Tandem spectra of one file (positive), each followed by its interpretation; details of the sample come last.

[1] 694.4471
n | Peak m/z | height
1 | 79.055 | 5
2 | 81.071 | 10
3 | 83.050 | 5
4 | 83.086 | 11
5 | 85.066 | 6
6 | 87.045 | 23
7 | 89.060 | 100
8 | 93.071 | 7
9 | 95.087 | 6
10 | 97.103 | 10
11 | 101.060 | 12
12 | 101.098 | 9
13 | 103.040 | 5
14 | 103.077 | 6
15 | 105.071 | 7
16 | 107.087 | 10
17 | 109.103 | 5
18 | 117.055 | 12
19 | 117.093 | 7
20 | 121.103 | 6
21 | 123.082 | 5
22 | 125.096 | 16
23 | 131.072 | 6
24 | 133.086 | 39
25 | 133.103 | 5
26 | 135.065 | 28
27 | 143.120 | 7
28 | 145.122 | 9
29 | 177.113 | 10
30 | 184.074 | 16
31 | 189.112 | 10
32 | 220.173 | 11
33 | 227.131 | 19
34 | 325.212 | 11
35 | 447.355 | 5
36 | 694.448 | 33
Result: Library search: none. No formula scored well. Fragments with one fitting formula: 145.122 C8H17O2+, 125.096 C8H13O+, 117.055 C5H9O3+, 101.060 C5H9O2+, 89.060 C4H9O2+, 87.045 C4H7O2+, 83.086 C6H11+, 81.071 C6H9+. Commonly read as 89.060 (polyethylene glycol unit), though other structures fit. tR 284 s.

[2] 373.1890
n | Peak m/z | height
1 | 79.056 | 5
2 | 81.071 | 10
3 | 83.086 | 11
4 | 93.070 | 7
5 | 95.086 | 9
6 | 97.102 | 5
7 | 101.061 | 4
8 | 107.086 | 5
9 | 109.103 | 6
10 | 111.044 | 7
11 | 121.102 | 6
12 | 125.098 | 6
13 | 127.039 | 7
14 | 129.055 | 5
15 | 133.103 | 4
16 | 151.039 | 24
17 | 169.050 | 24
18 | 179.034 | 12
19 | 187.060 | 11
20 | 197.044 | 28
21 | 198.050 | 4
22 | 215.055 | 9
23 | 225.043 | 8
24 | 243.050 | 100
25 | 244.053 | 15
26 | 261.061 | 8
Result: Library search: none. No formula scored well. Fragments with one fitting formula: 127.039 C6H7O3+, 121.102 C9H13+, 111.044 C6H7O2+, 107.086 C8H11+, 95.086 C7H11+, 93.070 C7H9+, 83.086 C6H11+, 81.071 C6H9+. tR 285 s.

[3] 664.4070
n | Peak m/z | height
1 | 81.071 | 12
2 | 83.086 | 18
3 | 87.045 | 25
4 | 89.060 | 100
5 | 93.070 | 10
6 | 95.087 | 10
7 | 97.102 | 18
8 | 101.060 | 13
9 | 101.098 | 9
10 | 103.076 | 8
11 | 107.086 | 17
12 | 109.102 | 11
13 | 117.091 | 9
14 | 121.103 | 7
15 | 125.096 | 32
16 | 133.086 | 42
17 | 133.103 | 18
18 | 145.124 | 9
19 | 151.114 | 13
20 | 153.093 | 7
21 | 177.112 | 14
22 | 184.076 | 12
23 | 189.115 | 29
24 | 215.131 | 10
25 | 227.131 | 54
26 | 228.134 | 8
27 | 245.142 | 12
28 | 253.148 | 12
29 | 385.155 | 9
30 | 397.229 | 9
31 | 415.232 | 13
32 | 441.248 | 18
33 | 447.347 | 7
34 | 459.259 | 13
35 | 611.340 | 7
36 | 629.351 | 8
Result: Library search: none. No formula scored well. Fragments with one fitting formula: 125.096 C8H13O+, 117.091 C6H13O2+, 109.102 C8H13+, 107.086 C8H11+, 103.076 C5H11O2+, 101.060 C5H9O2+, 97.102 C7H13+, 93.070 C7H9+, 89.060 C4H9O2+, 87.045 C4H7O2+, 83.086 C6H11+, 81.071 C6H9+. Commonly read as 89.060 (polyethylene glycol unit), though other structures fit. tR 285 s.

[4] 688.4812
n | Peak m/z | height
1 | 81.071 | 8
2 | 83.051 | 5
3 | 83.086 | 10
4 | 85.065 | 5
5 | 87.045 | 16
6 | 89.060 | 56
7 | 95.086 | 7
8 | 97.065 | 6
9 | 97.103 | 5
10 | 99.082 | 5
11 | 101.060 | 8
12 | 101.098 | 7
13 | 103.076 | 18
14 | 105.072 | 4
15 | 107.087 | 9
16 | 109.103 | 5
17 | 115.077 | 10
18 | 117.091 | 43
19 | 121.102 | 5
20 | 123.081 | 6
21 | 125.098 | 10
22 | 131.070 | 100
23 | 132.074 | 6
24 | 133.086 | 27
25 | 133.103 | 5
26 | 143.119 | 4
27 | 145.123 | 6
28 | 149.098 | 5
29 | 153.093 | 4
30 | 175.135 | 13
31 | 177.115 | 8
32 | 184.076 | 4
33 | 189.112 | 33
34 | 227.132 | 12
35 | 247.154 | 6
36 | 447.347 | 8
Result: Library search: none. No formula scored well. Fragments with one fitting formula: 145.123 C8H17O2+, 131.070 C6H11O3+, 123.081 C8H11O+, 121.102 C9H13+, 117.091 C6H13O2+, 103.076 C5H11O2+, 101.060 C5H9O2+, 97.065 C6H9O+, 95.086 C7H11+, 89.060 C4H9O2+, 87.045 C4H7O2+, 85.065 C5H9O+, 83.086 C6H11+, 81.071 C6H9+. Commonly read as 89.060 (polyethylene glycol unit), though other structures fit. tR 286 s.

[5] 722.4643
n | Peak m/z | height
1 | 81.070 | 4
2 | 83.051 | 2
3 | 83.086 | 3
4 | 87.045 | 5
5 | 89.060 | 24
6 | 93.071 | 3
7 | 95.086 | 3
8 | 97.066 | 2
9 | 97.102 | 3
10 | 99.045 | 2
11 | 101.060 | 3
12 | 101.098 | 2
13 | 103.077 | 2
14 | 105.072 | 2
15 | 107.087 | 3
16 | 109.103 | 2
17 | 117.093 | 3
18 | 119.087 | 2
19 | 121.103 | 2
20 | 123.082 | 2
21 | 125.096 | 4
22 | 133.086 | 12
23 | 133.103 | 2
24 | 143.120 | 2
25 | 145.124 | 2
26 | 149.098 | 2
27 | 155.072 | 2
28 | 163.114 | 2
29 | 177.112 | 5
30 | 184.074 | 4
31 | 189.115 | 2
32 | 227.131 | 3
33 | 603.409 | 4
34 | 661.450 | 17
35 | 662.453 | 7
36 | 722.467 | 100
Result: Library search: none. No formula scored well. Fragments with one fitting formula: 125.096 C8H13O+, 101.060 C5H9O2+, 97.102 C7H13+, 95.086 C7H11+, 93.071 C7H9+, 89.060 C4H9O2+, 87.045 C4H7O2+, 83.086 C6H11+, 81.070 C6H9+. Commonly read as 89.060 (polyethylene glycol unit), though other structures fit. tR 289 s.

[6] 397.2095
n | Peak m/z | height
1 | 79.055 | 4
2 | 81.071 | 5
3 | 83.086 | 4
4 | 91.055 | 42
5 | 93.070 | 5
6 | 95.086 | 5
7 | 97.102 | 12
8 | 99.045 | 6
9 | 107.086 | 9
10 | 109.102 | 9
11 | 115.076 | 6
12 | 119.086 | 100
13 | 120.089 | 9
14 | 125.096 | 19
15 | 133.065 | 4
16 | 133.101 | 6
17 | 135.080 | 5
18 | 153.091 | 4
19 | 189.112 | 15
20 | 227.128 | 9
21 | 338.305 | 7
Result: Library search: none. No formula scored well. Fragments with one fitting formula: 135.080 C9H11O+, 125.096 C8H13O+, 119.086 C9H11+, 115.076 C6H11O2+, 109.102 C8H13+, 107.086 C8H11+, 99.045 C5H7O2+, 97.102 C7H13+, 95.086 C7H11+, 91.055 C7H7+, 81.071 C6H9+. Commonly read as 91.055 (benzyl or tropylium), though other structures fit. tR 293 s.

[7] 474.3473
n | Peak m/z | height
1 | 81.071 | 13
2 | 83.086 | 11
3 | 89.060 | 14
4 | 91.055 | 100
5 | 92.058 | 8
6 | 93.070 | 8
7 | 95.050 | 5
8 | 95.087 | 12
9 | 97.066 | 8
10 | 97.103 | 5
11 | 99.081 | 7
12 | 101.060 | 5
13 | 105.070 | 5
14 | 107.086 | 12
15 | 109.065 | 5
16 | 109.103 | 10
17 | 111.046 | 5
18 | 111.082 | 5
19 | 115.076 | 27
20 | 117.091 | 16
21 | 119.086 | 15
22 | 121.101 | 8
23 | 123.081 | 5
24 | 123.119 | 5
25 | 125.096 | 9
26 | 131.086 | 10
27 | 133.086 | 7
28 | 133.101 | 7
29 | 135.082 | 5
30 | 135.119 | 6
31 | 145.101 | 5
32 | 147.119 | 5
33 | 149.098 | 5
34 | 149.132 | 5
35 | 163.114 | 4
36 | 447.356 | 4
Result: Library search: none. No formula scored well. Fragments with one fitting formula: 131.086 C10H11+, 125.096 C8H13O+, 121.101 C9H13+, 119.086 C9H11+, 117.091 C6H13O2+, 115.076 C6H11O2+, 107.086 C8H11+, 105.070 C8H9+, 99.081 C6H11O+, 95.050 C6H7O+, 93.070 C7H9+, 91.055 C7H7+, 89.060 C4H9O2+, 83.086 C6H11+, 81.071 C6H9+. Commonly read as 91.055 (benzyl or tropylium), though other structures fit. tR 307 s.

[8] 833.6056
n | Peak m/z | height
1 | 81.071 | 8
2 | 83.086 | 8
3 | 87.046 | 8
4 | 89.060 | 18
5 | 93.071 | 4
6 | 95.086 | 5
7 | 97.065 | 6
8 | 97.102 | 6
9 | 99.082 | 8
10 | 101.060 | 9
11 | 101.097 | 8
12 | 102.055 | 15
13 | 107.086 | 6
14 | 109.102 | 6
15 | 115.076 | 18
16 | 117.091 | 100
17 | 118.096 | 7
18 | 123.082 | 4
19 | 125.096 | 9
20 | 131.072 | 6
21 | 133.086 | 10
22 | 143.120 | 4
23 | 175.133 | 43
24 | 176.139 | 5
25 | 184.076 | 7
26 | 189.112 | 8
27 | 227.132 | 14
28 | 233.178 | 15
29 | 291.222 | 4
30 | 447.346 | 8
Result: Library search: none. No formula scored well. Fragments with one fitting formula: 125.096 C8H13O+, 117.091 C6H13O2+, 115.076 C6H11O2+, 109.102 C8H13+, 107.086 C8H11+, 102.055 C4H8NO2+, 101.097 C6H13O+, 101.060 C5H9O2+, 97.102 C7H13+, 97.065 C6H9O+, 95.086 C7H11+, 89.060 C4H9O2+, 83.086 C6H11+, 81.071 C6H9+. Commonly read as 89.060 (polyethylene glycol unit), though other structures fit. tR 308 s.

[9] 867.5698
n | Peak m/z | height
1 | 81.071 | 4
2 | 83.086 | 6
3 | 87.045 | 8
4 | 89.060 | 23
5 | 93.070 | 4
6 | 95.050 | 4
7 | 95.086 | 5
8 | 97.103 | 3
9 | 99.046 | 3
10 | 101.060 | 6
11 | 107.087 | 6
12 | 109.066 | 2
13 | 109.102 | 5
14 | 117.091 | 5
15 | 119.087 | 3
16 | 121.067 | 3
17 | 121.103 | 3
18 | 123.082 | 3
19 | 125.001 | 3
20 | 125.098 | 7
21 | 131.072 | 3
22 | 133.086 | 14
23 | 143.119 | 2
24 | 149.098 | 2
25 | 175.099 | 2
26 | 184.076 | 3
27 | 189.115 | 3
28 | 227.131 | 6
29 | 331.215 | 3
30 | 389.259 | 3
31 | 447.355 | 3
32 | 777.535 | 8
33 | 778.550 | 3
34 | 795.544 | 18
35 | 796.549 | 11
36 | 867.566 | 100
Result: Ion formula probably C44H83O16+. Another ion of the same compound would help confirm this. tR 315 s.

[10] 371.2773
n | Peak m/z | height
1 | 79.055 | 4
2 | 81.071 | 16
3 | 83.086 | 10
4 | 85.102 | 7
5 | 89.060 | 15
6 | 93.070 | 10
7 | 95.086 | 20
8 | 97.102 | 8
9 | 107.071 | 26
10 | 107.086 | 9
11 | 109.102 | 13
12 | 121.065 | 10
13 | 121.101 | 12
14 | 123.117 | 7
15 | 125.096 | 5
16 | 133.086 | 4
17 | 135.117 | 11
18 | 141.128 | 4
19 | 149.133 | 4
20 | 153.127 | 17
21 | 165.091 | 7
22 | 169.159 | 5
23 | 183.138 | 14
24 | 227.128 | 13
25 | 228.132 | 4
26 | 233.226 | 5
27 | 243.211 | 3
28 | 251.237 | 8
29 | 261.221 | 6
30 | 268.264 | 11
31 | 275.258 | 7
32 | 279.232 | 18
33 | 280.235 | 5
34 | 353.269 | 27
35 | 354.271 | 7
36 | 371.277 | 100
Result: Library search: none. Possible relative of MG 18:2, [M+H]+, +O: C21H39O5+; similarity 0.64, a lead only. No formula scored well. Neutral losses: H2O to 353.269. Fragments with one fitting formula: 153.127 C10H17O+, 149.133 C11H17+, 141.128 C9H17O+, 135.117 C10H15+, 125.096 C8H13O+, 123.117 C9H15+, 121.101 C9H13+, 121.065 C8H9O+, 109.102 C8H13+, 107.086 C8H11+, 107.071 C4H11O3+, 97.102 C7H13+, 95.086 C7H11+, 93.070 C7H9+, 89.060 C4H9O2+, 85.102 C6H13+, 83.086 C6H11+, 81.071 C6H9+, 79.055 C6H7+. Commonly read as 89.060 (polyethylene glycol unit), though other structures fit. tR 318 s.

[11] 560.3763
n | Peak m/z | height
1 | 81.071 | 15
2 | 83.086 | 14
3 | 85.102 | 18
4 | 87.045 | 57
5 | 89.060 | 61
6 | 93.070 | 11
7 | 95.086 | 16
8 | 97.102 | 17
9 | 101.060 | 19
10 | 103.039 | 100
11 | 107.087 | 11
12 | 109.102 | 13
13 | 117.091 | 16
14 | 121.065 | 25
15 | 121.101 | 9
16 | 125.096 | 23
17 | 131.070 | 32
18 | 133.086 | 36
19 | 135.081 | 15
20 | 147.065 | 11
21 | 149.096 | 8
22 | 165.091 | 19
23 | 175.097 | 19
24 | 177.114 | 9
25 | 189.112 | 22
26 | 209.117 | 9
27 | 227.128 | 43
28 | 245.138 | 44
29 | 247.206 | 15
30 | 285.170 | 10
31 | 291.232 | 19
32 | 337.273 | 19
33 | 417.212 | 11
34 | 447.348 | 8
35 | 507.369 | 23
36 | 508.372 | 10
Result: Ion formula probably C29H54NO9+. The call may need more than this one scan. (p = 0.53). tR 328 s.
Assigned peaks: 81.071 C6H9+ | 83.086 C6H11+ | 85.102 C6H13+ | 87.045 C4H7O2+ | 89.060 C4H9O2+ | 93.070 C7H9+ | 95.086 C7H11+ | 97.102 C7H13+ | 101.060 C5H9O2+ | 103.039 C4H7O3+ | 109.102 C8H13+ | 117.091 C6H13O2+ | 121.065 C8H9O+ | 121.101 C9H13+ | 125.096 C8H13O+ | 131.070 C6H11O3+ | 135.081 C9H11O+ | 147.065 C6H11O4+ | 149.096 C10H13O+ | 165.091 C10H13O2+ | 175.097 C8H15O4+ | 189.112 C9H17O4+ | 209.117 C12H17O3+ | 227.128 C12H19O4+ | 245.138 C12H21O5+ | 247.206 C17H27O+ | 285.170 C15H25O5+ | 291.232 C19H31O2+ | 337.273 C21H37O3+ | 417.212 C20H33O9+ | 447.348 C28H47O4+
Possible structures for C29H50O9 [M+NH4]+ (probability): CCCCCCCCCc1ccc(OCCOCCOCCOCCOCCOCCOCC(=O)O)cc1 (0.12) | CCC(C)CCC(CC)c1ccc(OCCOCCOCCOCCOCCOCCOCC(=O)O)cc1 (0.04) | other (0.84)

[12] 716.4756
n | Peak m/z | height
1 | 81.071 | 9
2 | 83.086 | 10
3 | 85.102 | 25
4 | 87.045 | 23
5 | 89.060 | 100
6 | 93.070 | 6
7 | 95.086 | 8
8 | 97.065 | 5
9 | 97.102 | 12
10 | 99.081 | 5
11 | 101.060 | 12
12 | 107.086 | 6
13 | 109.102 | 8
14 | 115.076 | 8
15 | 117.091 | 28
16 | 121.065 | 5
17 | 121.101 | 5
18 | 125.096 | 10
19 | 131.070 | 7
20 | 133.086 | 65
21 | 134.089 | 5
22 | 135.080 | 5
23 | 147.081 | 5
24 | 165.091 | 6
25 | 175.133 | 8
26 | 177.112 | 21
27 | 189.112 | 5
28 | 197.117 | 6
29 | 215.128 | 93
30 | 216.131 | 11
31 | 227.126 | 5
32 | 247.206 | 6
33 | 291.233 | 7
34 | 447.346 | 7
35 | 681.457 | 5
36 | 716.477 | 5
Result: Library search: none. Candidate ion formulas, none certain: C38H70NO9S+ (score 0.17, explains 96%); C41H66NO9+ (score 0.16, explains 96%). Fragments with one fitting formula: 131.070 C6H11O3+, 125.096 C8H13O+, 121.065 C8H9O+, 117.091 C6H13O2+, 115.076 C6H11O2+, 109.102 C8H13+, 107.086 C8H11+, 101.060 C5H9O2+, 97.102 C7H13+, 95.086 C7H11+, 93.070 C7H9+, 89.060 C4H9O2+, 87.045 C4H7O2+, 85.102 C6H13+, 83.086 C6H11+, 81.071 C6H9+. Commonly read as 89.060 (polyethylene glycol unit), though other structures fit. tR 339 s.

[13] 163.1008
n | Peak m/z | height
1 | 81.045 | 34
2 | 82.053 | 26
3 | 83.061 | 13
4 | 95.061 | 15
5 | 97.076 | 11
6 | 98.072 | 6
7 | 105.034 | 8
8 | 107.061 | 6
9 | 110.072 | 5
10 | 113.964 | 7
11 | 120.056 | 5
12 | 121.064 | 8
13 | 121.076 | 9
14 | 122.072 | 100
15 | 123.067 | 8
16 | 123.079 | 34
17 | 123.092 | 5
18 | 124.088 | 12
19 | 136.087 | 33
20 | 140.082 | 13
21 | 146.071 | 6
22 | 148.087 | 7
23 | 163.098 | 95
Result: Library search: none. No formula scored well. tR 373 s.

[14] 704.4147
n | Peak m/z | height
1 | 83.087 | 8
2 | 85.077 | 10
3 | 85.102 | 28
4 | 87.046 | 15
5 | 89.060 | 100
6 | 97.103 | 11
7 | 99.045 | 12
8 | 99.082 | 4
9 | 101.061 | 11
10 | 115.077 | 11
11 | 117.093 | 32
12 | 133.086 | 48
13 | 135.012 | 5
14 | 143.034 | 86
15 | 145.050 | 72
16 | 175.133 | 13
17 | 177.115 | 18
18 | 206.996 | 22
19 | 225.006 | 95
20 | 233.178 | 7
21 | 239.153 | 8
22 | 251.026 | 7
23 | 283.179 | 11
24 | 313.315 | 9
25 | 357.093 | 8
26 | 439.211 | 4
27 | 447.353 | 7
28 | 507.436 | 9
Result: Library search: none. No formula scored well. Fragments with one fitting formula: 99.045 C5H7O2+, 89.060 C4H9O2+, 85.102 C6H13+. Commonly read as 89.060 (polyethylene glycol unit), though other structures fit. tR 389 s.

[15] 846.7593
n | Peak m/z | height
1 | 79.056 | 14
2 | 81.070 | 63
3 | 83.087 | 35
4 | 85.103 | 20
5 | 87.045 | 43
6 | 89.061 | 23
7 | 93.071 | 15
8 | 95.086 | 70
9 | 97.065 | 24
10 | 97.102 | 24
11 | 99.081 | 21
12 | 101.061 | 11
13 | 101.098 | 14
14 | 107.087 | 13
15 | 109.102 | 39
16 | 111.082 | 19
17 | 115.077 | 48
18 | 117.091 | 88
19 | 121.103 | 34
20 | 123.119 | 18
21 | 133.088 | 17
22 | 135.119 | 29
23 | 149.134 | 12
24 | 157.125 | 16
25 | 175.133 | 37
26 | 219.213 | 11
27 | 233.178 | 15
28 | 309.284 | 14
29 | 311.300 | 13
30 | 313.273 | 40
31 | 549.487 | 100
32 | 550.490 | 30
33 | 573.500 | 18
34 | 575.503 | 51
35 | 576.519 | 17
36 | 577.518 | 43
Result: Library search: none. No formula scored well. Fragments with one fitting formula: 117.091 C6H13O2+, 109.102 C8H13+, 99.081 C6H11O+, 97.102 C7H13+, 97.065 C6H9O+, 95.086 C7H11+, 87.045 C4H7O2+, 81.070 C6H9+. tR 408 s.

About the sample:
Listed for the study as a whole: Homo sapiens, environmental samples
Instrument: Orbitrap (Q-Exactive)
Preparation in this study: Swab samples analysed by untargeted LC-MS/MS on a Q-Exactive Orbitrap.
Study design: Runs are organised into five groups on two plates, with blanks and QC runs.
Material: swab
Accession: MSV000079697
